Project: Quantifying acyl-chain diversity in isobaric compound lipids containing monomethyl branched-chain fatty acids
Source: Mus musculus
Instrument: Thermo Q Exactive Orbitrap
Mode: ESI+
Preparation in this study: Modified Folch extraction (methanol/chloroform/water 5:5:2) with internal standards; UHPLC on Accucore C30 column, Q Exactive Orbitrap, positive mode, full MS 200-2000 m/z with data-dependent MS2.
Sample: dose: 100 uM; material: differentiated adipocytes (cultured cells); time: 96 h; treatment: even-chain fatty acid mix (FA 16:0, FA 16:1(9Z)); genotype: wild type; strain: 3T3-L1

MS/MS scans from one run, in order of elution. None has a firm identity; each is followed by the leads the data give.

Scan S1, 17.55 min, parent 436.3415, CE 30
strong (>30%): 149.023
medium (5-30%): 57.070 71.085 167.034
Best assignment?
Ion C26H46NO4+, likely [M+NH4]+ of C26H42O4; structure open. Estimated probability 0.93.
Structure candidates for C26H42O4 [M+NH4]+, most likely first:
  Dinonyl phthalate, CCCCCCCCCOC(=O)c1ccccc1C(=O)OCCCCCCCCC (0.11)
  Octyl decyl phthalate, CCCCCCCCCCOC(=O)c1ccccc1C(=O)OCCCCCCCC (0.05)
  1-O-heptyl 2-O-undecyl benzene-1,2-dicarboxylate, CCCCCCCCCCCOC(=O)c1ccccc1C(=O)OCCCCCCC (0.04)
  bis(2-ethylheptyl) benzene-1,2-dicarboxylate, CCCCCC(CC)COC(=O)c1ccccc1C(=O)OCC(CC)CCCCC (0.03)
  other (0.77)
Peak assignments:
  m/z 167.034 C8H7O4+
  m/z 149.023 C8H5O3+
  m/z 71.085 C5H11+
  m/z 57.070 C4H9+

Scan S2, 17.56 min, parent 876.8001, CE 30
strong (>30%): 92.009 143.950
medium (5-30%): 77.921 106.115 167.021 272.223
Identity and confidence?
Ion formula probably C55H106NO6+. This scan alone may not settle the call. Estimated probability 0.72.
Peak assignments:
  m/z 167.021 C7H5NO4+•

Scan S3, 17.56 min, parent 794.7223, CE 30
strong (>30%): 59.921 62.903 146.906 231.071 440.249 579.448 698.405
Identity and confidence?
Ion formula probably C49H96NO6+. This scan alone may not settle the call. Some main peaks are unassigned, so the spectrum may be mixed.

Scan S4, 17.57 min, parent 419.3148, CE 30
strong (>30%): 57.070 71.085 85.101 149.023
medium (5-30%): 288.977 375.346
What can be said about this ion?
Ion C26H43O4+, likely [M+H]+ of C26H42O4; structure open. Estimated probability 0.98.
Structure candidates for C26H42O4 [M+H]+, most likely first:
  Diisononyl phthalate, CC(C)CCCCCCOC(=O)c1ccccc1C(=O)OCCCCCCC(C)C (0.30)
  Bis(3,5,5-trimethylhexyl) phthalate, CC(CCOC(=O)c1ccccc1C(=O)OCCC(C)CC(C)(C)C)CC(C)(C)C (0.05)
  bis(2,4-dimethylheptyl) benzene-1,2-dicarboxylate, CCCC(C)CC(C)COC(=O)c1ccccc1C(=O)OCC(C)CC(C)CCC (0.03)
  other (0.62)
Peak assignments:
  m/z 149.023 C8H5O3+
  m/z 85.101 C6H13+
  m/z 71.085 C5H11+
  m/z 57.070 C4H9+

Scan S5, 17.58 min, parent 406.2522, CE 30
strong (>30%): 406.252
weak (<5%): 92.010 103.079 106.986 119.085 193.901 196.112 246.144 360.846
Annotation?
Likely diAMS, CC(C)(c1ccccc1)c1ccc(Nc2ccc(C(C)(C)c3ccccc3)cc2)cc1 (C30H31N, [M+H]+).

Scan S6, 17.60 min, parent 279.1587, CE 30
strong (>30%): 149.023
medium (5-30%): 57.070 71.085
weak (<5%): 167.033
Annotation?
[M+H]+ of C16H22O4; best candidate, uncertain: MEHP, CCCCC(CC)COC(=O)c1ccccc1C(=O)O. Estimated probability 0.66.
Structure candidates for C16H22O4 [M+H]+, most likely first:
  MEHP, CCCCC(CC)COC(=O)c1ccccc1C(=O)O (0.66)
  Octyl hydrogen phthalate, CCCCCCCCOC(=O)c1ccccc1C(=O)O (0.04)
  other (0.30)
Peak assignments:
  m/z 149.023 C8H5O3+
  m/z 71.085 C5H11+
  m/z 57.070 C4H9+

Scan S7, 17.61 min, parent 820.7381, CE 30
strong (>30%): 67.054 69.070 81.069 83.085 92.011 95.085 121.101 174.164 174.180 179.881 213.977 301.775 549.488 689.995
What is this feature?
Ion formula probably C51H98NO6+.
Peak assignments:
  m/z 549.488 C35H65O4+
  m/z 121.101 C9H13+
  m/z 95.085 C7H11+
  m/z 83.085 C6H11+
  m/z 81.069 C6H9+
  m/z 69.070 C5H9+
  m/z 67.054 C5H7+

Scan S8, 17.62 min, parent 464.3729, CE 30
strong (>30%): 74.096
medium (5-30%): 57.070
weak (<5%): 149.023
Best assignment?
Ion formula probably C28H50NO4+. Estimated probability 0.78.
Peak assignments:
  m/z 149.023 C8H5O3+
  m/z 74.096 C4H12N+
  m/z 57.070 C4H9+

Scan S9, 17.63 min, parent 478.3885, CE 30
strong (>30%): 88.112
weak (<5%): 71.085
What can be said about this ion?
Ion formula probably C29H52NO4+. Estimated probability 0.74.
Peak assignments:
  m/z 88.112 C5H14N+

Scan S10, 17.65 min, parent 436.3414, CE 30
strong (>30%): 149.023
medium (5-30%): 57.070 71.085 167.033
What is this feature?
Ion C26H46NO4+, likely [M+NH4]+ of C26H42O4; structure open. Estimated probability 0.93.
Structure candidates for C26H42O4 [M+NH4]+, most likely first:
  Dinonyl phthalate, CCCCCCCCCOC(=O)c1ccccc1C(=O)OCCCCCCCCC (0.11)
  Octyl decyl phthalate, CCCCCCCCCCOC(=O)c1ccccc1C(=O)OCCCCCCCC (0.05)
  1-O-heptyl 2-O-undecyl benzene-1,2-dicarboxylate, CCCCCCCCCCCOC(=O)c1ccccc1C(=O)OCCCCCCC (0.04)
  bis(2-ethylheptyl) benzene-1,2-dicarboxylate, CCCCCC(CC)COC(=O)c1ccccc1C(=O)OCC(CC)CCCCC (0.03)
  other (0.77)
Peak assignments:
  m/z 167.033 C8H7O4+
  m/z 149.023 C8H5O3+
  m/z 71.085 C5H11+
  m/z 57.070 C4H9+

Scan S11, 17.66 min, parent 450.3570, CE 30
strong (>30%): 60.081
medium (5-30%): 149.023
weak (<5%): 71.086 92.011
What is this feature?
The ion is C27H48NO4+. This scan alone may not settle the call. Estimated probability 0.95.
Peak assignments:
  m/z 149.023 C8H5O3+
  m/z 60.081 C3H10N+

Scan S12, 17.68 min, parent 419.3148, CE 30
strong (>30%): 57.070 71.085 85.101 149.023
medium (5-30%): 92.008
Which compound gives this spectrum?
Ion C26H43O4+, likely [M+H]+ of C26H42O4; structure open. Likely class: Benzene and substituted derivatives. Estimated probability 0.99.
Structure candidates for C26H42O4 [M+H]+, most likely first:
  Diisononyl phthalate, CC(C)CCCCCCOC(=O)c1ccccc1C(=O)OCCCCCCC(C)C (0.30)
  Bis(3,5,5-trimethylhexyl) phthalate, CC(CCOC(=O)c1ccccc1C(=O)OCCC(C)CC(C)(C)C)CC(C)(C)C (0.05)
  bis(2,4-dimethylheptyl) benzene-1,2-dicarboxylate, CCCC(C)CC(C)COC(=O)c1ccccc1C(=O)OCC(C)CC(C)CCC (0.03)
  other (0.62)
Peak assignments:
  m/z 149.023 C8H5O3+
  m/z 85.101 C6H13+
  m/z 71.085 C5H11+
  m/z 57.070 C4H9+

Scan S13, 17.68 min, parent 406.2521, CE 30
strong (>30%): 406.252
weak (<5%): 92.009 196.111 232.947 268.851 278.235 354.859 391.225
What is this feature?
[M+H]+ of C30H31N; best candidate, uncertain: diAMS, CC(C)(c1ccccc1)c1ccc(Nc2ccc(C(C)(C)c3ccccc3)cc2)cc1.

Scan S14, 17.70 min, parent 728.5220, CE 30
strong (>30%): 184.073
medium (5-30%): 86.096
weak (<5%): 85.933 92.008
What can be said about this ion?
Ion C40H75NO8P+, likely [M+H]+ of C40H74NO8P; structure open. Estimated probability 0.89.
Peak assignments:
  m/z 184.073 C5H15NO4P+
  m/z 86.096 C5H12N+

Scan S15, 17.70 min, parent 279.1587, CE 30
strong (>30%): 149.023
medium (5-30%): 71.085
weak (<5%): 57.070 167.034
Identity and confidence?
[M+H]+ of C16H22O4; best candidate, uncertain: MEHP, CCCCC(CC)COC(=O)c1ccccc1C(=O)O. Estimated probability 0.66.
Structure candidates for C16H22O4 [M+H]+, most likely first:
  MEHP, CCCCC(CC)COC(=O)c1ccccc1C(=O)O (0.66)
  Octyl hydrogen phthalate, CCCCCCCCOC(=O)c1ccccc1C(=O)O (0.04)
  other (0.30)
Peak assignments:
  m/z 149.023 C8H5O3+
  m/z 71.085 C5H11+
  m/z 57.070 C4H9+

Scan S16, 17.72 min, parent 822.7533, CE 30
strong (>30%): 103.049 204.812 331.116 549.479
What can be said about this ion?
Ion formula probably C51H100NO6+. Some main peaks are unassigned, so the spectrum may be mixed.

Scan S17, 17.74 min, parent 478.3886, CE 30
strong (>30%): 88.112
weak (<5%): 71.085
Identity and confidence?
Ion formula probably C29H52NO4+. Estimated probability 0.74.
Peak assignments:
  m/z 88.112 C5H14N+

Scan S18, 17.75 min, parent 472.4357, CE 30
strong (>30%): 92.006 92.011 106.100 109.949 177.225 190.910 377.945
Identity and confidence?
Ion formula probably C28H58NO4+. This scan alone may not settle the call. Some main peaks are unassigned, so the spectrum may be mixed.

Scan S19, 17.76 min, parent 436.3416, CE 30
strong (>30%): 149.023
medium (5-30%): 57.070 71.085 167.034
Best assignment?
Ion C26H46NO4+, likely [M+NH4]+ of C26H42O4; structure open. Estimated probability 0.93.
Structure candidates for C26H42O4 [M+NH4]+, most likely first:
  Dinonyl phthalate, CCCCCCCCCOC(=O)c1ccccc1C(=O)OCCCCCCCCC (0.11)
  Octyl decyl phthalate, CCCCCCCCCCOC(=O)c1ccccc1C(=O)OCCCCCCCC (0.05)
  1-O-heptyl 2-O-undecyl benzene-1,2-dicarboxylate, CCCCCCCCCCCOC(=O)c1ccccc1C(=O)OCCCCCCC (0.04)
  bis(2-ethylheptyl) benzene-1,2-dicarboxylate, CCCCCC(CC)COC(=O)c1ccccc1C(=O)OCC(CC)CCCCC (0.03)
  other (0.77)
Peak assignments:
  m/z 167.034 C8H7O4+
  m/z 149.023 C8H5O3+
  m/z 71.085 C5H11+
  m/z 57.070 C4H9+

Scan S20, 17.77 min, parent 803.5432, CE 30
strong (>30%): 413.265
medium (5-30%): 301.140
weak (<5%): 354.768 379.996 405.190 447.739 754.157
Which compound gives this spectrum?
Ion formula probably C48H76NaO8+. Estimated probability 0.80.
Peak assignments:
  m/z 413.265 C24H38NaO4+
  m/z 301.140 C16H22NaO4+

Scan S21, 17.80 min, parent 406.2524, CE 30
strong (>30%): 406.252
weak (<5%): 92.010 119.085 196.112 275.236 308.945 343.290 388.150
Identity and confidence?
The ion is C30H32N+. This scan alone may not settle the call.

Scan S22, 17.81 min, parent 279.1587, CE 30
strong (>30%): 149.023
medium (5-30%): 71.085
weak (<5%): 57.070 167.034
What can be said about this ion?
[M+H]+ of C16H22O4; best candidate, uncertain: MEHP, CCCCC(CC)COC(=O)c1ccccc1C(=O)O. Estimated probability 0.66.
Structure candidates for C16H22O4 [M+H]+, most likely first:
  MEHP, CCCCC(CC)COC(=O)c1ccccc1C(=O)O (0.66)
  Octyl hydrogen phthalate, CCCCCCCCOC(=O)c1ccccc1C(=O)O (0.04)
  other (0.30)
Peak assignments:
  m/z 149.023 C8H5O3+
  m/z 71.085 C5H11+
  m/z 57.070 C4H9+

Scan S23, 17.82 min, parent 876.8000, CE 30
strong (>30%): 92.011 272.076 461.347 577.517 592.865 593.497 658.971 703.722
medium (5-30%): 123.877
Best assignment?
Ion formula probably C55H106NO6+.

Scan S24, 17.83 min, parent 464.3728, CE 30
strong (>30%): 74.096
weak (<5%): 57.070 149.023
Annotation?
Ion formula probably C28H50NO4+. Estimated probability 0.78.
Peak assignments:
  m/z 74.096 C4H12N+
  m/z 57.070 C4H9+

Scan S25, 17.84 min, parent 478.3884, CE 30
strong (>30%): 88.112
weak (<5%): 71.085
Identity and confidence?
Ion formula probably C29H52NO4+. Estimated probability 0.74.
Peak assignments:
  m/z 88.112 C5H14N+

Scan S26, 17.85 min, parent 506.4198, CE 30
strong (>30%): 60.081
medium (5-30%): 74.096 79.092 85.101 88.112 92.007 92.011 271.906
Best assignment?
The ion is C31H56NO4+. This scan alone may not settle the call. Estimated probability 0.94.
Peak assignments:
  m/z 85.101 C6H13+

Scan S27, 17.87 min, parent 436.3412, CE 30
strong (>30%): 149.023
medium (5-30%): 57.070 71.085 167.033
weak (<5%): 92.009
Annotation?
Ion C26H46NO4+, likely [M+NH4]+ of C26H42O4; structure open. Estimated probability 0.93.
Structure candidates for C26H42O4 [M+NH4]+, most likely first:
  Dinonyl phthalate, CCCCCCCCCOC(=O)c1ccccc1C(=O)OCCCCCCCCC (0.11)
  Octyl decyl phthalate, CCCCCCCCCCOC(=O)c1ccccc1C(=O)OCCCCCCCC (0.05)
  1-O-heptyl 2-O-undecyl benzene-1,2-dicarboxylate, CCCCCCCCCCCOC(=O)c1ccccc1C(=O)OCCCCCCC (0.04)
  bis(2-ethylheptyl) benzene-1,2-dicarboxylate, CCCCCC(CC)COC(=O)c1ccccc1C(=O)OCC(CC)CCCCC (0.03)
  other (0.77)
Peak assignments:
  m/z 167.033 C8H7O4+
  m/z 149.023 C8H5O3+
  m/z 71.085 C5H11+
  m/z 57.070 C4H9+

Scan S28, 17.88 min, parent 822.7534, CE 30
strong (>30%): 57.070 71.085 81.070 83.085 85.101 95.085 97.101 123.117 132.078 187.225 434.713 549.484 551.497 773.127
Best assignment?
The ion is C51H100NO6+. Estimated probability 1.00.
Peak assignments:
  m/z 123.117 C9H15+
  m/z 97.101 C7H13+
  m/z 95.085 C7H11+
  m/z 85.101 C6H13+
  m/z 83.085 C6H11+
  m/z 81.070 C6H9+
  m/z 71.085 C5H11+
  m/z 57.070 C4H9+

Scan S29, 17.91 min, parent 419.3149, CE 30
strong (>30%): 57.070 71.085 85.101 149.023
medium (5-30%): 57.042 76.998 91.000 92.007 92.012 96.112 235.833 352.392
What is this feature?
Ion C26H43O4+, likely [M+H]+ of C26H42O4; structure open. Estimated probability 0.96.
Structure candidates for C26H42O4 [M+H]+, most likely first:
  Diisononyl phthalate, CC(C)CCCCCCOC(=O)c1ccccc1C(=O)OCCCCCCC(C)C (0.30)
  Bis(3,5,5-trimethylhexyl) phthalate, CC(CCOC(=O)c1ccccc1C(=O)OCCC(C)CC(C)(C)C)CC(C)(C)C (0.05)
  bis(2,4-dimethylheptyl) benzene-1,2-dicarboxylate, CCCC(C)CC(C)COC(=O)c1ccccc1C(=O)OCC(C)CC(C)CCC (0.03)
  other (0.62)
Peak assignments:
  m/z 149.023 C8H5O3+
  m/z 85.101 C6H13+
  m/z 71.085 C5H11+
  m/z 57.070 C4H9+
